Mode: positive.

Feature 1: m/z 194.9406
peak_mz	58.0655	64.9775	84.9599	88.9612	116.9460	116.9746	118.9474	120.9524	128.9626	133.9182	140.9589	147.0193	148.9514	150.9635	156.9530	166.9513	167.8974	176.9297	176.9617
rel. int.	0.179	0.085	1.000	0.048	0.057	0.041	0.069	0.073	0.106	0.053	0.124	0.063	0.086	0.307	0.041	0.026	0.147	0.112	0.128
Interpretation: Reads as inorganic or metal-containing ion. Estimated probability 0.65. Retention time: 20.8 min.

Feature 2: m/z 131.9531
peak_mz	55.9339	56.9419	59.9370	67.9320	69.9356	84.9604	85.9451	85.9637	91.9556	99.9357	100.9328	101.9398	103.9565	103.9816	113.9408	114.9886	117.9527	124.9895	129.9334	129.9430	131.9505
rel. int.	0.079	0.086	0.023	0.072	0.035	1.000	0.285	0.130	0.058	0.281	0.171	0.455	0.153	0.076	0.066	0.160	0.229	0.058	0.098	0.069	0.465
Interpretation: Reads as inorganic or metal-containing ion. Estimated probability 0.80. Retention time: 21.3 min.

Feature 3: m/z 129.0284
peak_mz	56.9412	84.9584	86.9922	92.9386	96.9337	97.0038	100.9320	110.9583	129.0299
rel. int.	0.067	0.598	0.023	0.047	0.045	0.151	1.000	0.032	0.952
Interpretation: Reads as inorganic or metal-containing ion. Estimated probability 0.80. Retention time: 23.7 min.

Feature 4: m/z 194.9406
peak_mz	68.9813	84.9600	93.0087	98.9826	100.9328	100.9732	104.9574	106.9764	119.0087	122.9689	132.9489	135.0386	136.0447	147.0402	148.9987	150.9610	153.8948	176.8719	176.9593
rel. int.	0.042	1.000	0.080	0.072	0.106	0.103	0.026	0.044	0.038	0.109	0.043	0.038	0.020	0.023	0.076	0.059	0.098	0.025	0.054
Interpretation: Reads as inorganic or metal-containing ion. Estimated probability 0.65. Retention time: 25.0 min.

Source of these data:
Organism: Mus musculus
Mass spectrometer: 6545 Q-TOF LC/MS
Extract: chloroform-methanol-water (1:3:1)
Treatment: untreated control
Material: bronchoalveolar lavage fluid
Latitude and longitude as deposited: 40.00 N, 83.02 W
Health: healthy
Data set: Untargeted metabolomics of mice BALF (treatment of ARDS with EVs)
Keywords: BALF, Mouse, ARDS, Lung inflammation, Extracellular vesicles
